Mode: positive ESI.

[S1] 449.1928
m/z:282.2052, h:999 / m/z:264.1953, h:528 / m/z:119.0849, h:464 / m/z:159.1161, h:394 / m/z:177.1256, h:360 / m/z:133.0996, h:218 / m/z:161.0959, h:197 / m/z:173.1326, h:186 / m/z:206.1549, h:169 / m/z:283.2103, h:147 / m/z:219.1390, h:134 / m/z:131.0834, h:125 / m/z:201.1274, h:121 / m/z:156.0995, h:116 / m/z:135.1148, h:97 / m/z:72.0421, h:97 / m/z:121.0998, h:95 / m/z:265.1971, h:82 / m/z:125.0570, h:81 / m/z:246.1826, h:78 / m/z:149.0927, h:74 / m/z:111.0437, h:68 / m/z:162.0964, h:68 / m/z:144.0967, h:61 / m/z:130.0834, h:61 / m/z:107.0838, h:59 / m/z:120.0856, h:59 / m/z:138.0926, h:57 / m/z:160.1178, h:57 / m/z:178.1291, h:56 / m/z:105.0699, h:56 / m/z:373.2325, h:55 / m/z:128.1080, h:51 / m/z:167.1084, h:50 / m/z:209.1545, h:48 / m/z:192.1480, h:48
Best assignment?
By mass alone: 159.1161 C12H15+, 119.0849 C9H11+, 105.0699 C8H9+. Formula: undetermined. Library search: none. Elutes at 404 s.

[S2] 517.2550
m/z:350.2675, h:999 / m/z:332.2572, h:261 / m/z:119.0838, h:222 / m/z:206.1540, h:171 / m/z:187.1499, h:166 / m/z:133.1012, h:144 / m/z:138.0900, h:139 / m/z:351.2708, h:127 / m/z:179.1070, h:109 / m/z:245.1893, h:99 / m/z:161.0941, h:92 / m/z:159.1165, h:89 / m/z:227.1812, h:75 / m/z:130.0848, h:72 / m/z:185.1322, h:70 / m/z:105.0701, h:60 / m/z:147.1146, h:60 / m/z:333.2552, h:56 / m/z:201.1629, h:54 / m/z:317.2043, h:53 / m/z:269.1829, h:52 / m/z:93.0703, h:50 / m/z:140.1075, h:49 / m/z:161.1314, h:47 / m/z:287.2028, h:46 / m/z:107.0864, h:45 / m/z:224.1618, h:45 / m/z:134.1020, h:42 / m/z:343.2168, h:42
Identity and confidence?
By mass alone: 159.1165 C12H15+, 133.1012 C10H13+, 105.0701 C8H9+, 93.0703 C7H9+. Formula: undetermined. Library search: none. Elutes at 472 s.

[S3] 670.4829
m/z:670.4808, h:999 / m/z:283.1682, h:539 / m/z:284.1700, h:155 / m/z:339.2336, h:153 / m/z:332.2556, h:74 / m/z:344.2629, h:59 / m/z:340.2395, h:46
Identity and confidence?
Formula candidates: C37H69NO7P+ (score 0.17, explains 100%). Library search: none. Elutes at 482 s.

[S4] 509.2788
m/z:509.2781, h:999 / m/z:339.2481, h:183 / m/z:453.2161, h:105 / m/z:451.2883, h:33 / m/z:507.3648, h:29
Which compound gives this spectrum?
Composition C29H43NaO4P+; not identified further. Another ion of the same compound would help confirm this. Elutes at 496 s.

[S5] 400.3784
m/z:311.2943, h:999, ion:C20H39O2+ (loss of C4H11NO) / m/z:312.2982, h:188 / m/z:400.3753, h:57, ion:C24H50NO3+ precursor
Best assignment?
Ion formula probably C24H50NO3+. Elutes at 497 s.
Possible structures for C24H50NO3 [M]+ (probability): 2-hydroxyethyl-dimethyl-(2-octadecanoyloxyethyl)azanium, CCCCCCCCCCCCCCCCCC(=O)OCC[N+](C)(C)CCO 0.45; none of these 0.55

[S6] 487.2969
m/z:375.1715, h:999, ion:C21H28O4P+ / m/z:319.1079, h:830, ion:C17H20O4P+ / m/z:263.0447, h:447, ion:C13H12O4P+ / m/z:376.1729, h:258 / m/z:153.1271, h:211, ion:C10H17O+ / m/z:135.1179, h:167 / m/z:485.1152, h:93 / m/z:451.3054, h:83 / m/z:320.1167, h:77 / m/z:431.2423, h:75 / m/z:452.3079, h:67 / m/z:343.2153, h:54 / m/z:377.1813, h:49
What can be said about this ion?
[M+H]+ of C29H43O4P; best candidate, uncertain: CC(C)(C)c1cc2c(c(C(C)(C)C)c1)OP(=O)(O)Oc1c(cc(C(C)(C)C)cc1C(C)(C)C)C2. Elutes at 503 s.
Possible structures for C29H43O4P [M+H]+ (probability): CC(C)(C)c1cc2c(c(C(C)(C)C)c1)OP(=O)(O)Oc1c(cc(C(C)(C)C)cc1C(C)(C)C)C2 0.56; none of these 0.44

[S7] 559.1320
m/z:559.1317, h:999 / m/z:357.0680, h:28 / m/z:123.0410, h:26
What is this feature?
Reads as siloxane background ion. This scan alone may not settle the call. Elutes at 542 s.

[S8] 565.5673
m/z:310.3102, h:999, ion:C20H40NO+ / m/z:282.2779, h:760, ion:C18H36NO+ / m/z:327.3368, h:358, ion:C20H43N2O+ / m/z:339.2489, h:333 / m/z:281.2966, h:210 / m/z:283.2789, h:204 / m/z:311.3131, h:186 / m/z:299.3052, h:160, ion:C18H39N2O+ / m/z:309.3275, h:157 / m/z:340.2562, h:129 / m/z:565.5640, h:122, ion:C36H73N2O2+ precursor / m/z:563.4236, h:81 / m/z:312.3199, h:67 / m/z:328.3414, h:45
Identity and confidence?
[M+H]+ of C36H72N2O2; probably N-[2-(hexadecanoylamino)ethyl]octadecanamide, CCCCCCCCCCCCCCCCCC(=O)NCCNC(=O)CCCCCCCCCCCCCCC or a near isomer. Class: Fatty Acyls. This scan alone may not settle the call. Elutes at 547 s.
Possible structures for C36H72N2O2 [M+H]+ (probability): N-[2-(hexadecanoylamino)ethyl]octadecanamide, CCCCCCCCCCCCCCCCCC(=O)NCCNC(=O)CCCCCCCCCCCCCCC 0.72; none of these 0.28

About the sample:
Organism: Homo sapiens
Acquired on: maXis
Preparation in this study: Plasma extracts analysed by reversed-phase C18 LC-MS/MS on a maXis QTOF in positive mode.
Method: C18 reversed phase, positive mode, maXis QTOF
Material: blood plasma
Project: ONR - Human-Plasma - QTOF
